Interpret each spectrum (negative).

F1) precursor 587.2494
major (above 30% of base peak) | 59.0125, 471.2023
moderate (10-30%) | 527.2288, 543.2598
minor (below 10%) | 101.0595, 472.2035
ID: Neutral losses: CO2 to 543.2598, C2H4O2 to 527.2288. Formula: undetermined. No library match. Collision energy 27.5.

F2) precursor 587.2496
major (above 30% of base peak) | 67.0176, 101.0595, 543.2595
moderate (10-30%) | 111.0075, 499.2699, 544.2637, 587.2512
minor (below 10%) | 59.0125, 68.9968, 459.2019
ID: C31H39O11-; most likely C31H40O11 as [M-H]-. No structure assigned. Collision energy 27.5.

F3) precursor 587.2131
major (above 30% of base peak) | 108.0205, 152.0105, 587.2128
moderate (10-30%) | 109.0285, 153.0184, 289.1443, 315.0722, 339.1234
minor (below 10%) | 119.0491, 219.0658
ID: Fragments with one fitting formula: 108.0205 C4H2N3O-. Formula: undetermined. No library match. Collision energy 27.5.

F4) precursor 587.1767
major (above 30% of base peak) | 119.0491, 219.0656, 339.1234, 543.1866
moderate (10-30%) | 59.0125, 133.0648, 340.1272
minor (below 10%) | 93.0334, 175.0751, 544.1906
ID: Tentatively CC(C)=CCc1c(OC2OC(COC(=O)CC(=O)O)C(O)C(O)C2O)cc(O)c2c1OC(c1ccc(O)cc1)CC2=O or a related isomer (C29H32O13, [M-H]-). Collision energy 27.5.

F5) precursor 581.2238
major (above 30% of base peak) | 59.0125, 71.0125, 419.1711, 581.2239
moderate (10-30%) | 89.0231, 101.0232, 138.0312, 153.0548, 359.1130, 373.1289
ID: Best ion formula, uncertain: C28H37O13-. The call may need more than this one scan. Collision energy 27.5.

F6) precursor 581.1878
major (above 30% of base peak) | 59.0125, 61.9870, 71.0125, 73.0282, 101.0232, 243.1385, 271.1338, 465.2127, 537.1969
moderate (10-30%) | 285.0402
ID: Composition C27H33O14-; not identified further. Collision energy 27.5.

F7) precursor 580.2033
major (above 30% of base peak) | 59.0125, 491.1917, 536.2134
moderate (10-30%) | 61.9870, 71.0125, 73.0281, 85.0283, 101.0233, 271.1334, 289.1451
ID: Neutral losses: CO2 to 536.2134. Formula: undetermined. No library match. Collision energy 27.5.

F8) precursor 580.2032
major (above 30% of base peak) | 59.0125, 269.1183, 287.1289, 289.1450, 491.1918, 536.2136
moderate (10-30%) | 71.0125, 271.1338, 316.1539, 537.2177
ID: Neutral losses: CO2 to 536.2136. Formula: undetermined. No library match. Collision energy 27.5.

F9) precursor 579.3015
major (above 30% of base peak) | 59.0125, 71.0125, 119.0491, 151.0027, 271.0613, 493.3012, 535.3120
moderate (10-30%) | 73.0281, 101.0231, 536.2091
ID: Neutral losses: CO2 to 535.3120, C3H2O3 to 493.3012. Formula: undetermined. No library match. Collision energy 27.5.

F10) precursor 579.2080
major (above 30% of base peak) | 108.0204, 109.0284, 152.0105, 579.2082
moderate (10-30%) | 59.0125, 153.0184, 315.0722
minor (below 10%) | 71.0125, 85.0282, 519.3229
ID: Best ion formula, uncertain: C28H35O13-. The call may need more than this one scan. Collision energy 27.5.

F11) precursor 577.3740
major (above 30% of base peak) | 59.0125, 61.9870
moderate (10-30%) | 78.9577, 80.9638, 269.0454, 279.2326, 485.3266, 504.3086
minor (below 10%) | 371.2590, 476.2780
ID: Best ion formula, uncertain: C33H53O8-. Collision energy 27.5.

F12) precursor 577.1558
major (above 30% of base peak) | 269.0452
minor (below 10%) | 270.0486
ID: Tentatively Rhoifolin, CC1OC(OC2C(Oc3cc(O)c4c(=O)cc(-c5ccc(O)cc5)oc4c3)OC(CO)C(O)C2O)C(O)C(O)C1O or a related isomer (C27H30O14, [M-H]-). Likely class: Flavonoids. Confidence 0.59. Collision energy 27.5.
Chance of each structure for C27H30O14 [M-H]-: Rhoifolin, CC1OC(OC2C(Oc3cc(O)c4c(=O)cc(-c5ccc(O)cc5)oc4c3)OC(CO)C(O)C2O)C(O)C(O)C1O 0.59; Isorhoifolin, CC1OC(OCC2OC(Oc3cc(O)c4c(=O)cc(-c5ccc(O)cc5)oc4c3)C(O)C(O)C2O)C(O)C(O)C1O 0.08; Apigenin 5-O-neohesperidoside, CC1OC(OC2C(Oc3cc(O)cc4oc(-c5ccc(O)cc5)cc(=O)c34)OC(CO)C(O)C2O)C(O)C(O)C1O 0.06; CC1OC(Oc2cc(O)c3c(=O)cc(-c4ccc(O)cc4)oc3c2)C(OC2OC(CO)C(O)C(O)C2O)C(O)C1O 0.03; none of these 0.24
Assigned peaks: 269.0452 C15H9O5-

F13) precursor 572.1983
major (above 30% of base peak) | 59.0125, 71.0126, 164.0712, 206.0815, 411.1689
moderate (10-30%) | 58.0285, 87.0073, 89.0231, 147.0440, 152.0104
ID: Formula: undetermined. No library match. Collision energy 27.5.

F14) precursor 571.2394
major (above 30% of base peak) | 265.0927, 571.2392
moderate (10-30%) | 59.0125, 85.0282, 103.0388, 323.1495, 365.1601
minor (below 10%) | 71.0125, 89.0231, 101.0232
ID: Formula: undetermined. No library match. Collision energy 27.5.

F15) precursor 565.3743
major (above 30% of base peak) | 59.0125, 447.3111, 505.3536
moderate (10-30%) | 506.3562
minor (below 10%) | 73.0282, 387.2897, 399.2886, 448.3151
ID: Composition C32H53O8-; not identified further. Confidence 0.99. Collision energy 27.5.
Assigned peaks: 447.3111 C27H43O5-; 505.3536 C30H49O6- loss of C2H4O2

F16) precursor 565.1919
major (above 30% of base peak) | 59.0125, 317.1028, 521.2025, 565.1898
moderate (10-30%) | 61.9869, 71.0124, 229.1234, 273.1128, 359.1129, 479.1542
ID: Neutral losses: CO2 to 521.2025. Formula: undetermined. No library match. Collision energy 27.5.

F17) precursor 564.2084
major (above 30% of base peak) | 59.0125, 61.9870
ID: Best ion formula, uncertain: C27H34NO12-. Collision energy 27.5.

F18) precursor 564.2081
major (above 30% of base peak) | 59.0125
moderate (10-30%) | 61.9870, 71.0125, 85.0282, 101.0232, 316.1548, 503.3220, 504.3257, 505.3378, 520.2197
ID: Neutral losses: CO2 to 520.2197. Formula: undetermined. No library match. Collision energy 27.5.

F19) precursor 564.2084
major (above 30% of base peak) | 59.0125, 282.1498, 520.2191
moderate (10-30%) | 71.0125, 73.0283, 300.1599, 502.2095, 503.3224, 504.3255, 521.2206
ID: C27H34NO12-; most likely C27H35NO12 as [M-H]-. No structure assigned. Collision energy 27.5.

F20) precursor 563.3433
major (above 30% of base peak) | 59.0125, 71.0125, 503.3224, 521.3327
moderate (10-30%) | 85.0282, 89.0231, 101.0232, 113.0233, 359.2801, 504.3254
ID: Neutral losses: C2H2O to 521.3327, C2H4O2 to 503.3224. Formula: undetermined. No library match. Collision energy 27.5.

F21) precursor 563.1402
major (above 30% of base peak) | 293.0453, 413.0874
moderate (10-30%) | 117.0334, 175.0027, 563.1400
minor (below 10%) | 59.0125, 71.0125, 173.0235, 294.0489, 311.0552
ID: Tentatively O=c1cc(-c2ccc(O)cc2)oc2c(C3OC(CO)C(O)C(O)C3OC3OCC(O)C(O)C3O)c(O)cc(O)c12 or a related isomer (C26H28O14, [M-H]-). Likely class: Flavonoids. Confidence 0.52. Collision energy 27.5.
Chance of each structure for C26H28O14 [M-H]-: O=c1cc(-c2ccc(O)cc2)oc2c(C3OC(CO)C(O)C(O)C3OC3OCC(O)C(O)C3O)c(O)cc(O)c12 0.09; Isovitexin 2''-O-arabinoside, O=c1cc(-c2ccc(O)cc2)oc2cc(O)c(C3OC(CO)C(O)C(O)C3OC3OCC(O)C(O)C3O)c(O)c12 0.06; none of these 0.85
Assigned peaks: 293.0453 C17H9O5-; 413.0874 C21H17O9-; 563.1400 precursor

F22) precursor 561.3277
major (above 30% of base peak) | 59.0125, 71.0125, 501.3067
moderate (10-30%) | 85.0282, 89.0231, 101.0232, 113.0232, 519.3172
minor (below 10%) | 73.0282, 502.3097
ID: Neutral losses: C2H2O to 519.3172, C2H4O2 to 501.3067. Formula: undetermined. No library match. Collision energy 27.5.

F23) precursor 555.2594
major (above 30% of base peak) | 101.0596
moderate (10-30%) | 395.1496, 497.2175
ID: C31H39O9-; most likely C31H40O9 as [M-H]-. No structure assigned. Collision energy 27.5.

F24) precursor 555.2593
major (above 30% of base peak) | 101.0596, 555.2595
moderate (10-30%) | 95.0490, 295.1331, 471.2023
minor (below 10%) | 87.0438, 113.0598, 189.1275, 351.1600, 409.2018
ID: C31H39O9-; most likely C31H40O9 as [M-H]-. No structure assigned. Collision energy 27.5.

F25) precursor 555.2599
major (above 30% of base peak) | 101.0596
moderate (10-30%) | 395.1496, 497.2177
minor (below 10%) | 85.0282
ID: C31H39O9-; most likely C31H40O9 as [M-H]-. No structure assigned. Collision energy 27.5.

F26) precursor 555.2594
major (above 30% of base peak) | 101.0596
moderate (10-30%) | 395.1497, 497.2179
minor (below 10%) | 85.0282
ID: C31H39O9-; most likely C31H40O9 as [M-H]-. No structure assigned. Collision energy 27.5.

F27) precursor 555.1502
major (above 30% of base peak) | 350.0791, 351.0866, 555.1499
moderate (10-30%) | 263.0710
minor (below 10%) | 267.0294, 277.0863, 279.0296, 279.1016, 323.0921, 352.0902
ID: C28H27O12-; most likely C28H28O12 as [M-H]-. No structure assigned. Collision energy 27.5.

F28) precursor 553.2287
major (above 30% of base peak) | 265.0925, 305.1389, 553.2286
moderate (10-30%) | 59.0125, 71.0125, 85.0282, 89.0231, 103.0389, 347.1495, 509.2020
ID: Formula: undetermined. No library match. Collision energy 27.5.

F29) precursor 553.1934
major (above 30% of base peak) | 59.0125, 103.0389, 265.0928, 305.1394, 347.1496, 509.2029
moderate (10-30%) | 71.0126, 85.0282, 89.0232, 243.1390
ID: Candidate ion formulas, none certain: C27H29N4O9- 0.11. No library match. Collision energy 27.5.

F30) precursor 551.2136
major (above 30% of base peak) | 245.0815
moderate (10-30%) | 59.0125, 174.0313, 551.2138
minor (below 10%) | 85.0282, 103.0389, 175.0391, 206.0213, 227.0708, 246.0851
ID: Best ion formula, uncertain: C27H35O12-. The call may need more than this one scan. Confidence 0.56. Collision energy 27.5.
Assigned peaks: 227.0708 C14H11O3-; 245.0815 C14H13O4-; 551.2138 precursor

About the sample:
Source given for the study: Citrus trifoliata
MS platform: Q Exactive
Study: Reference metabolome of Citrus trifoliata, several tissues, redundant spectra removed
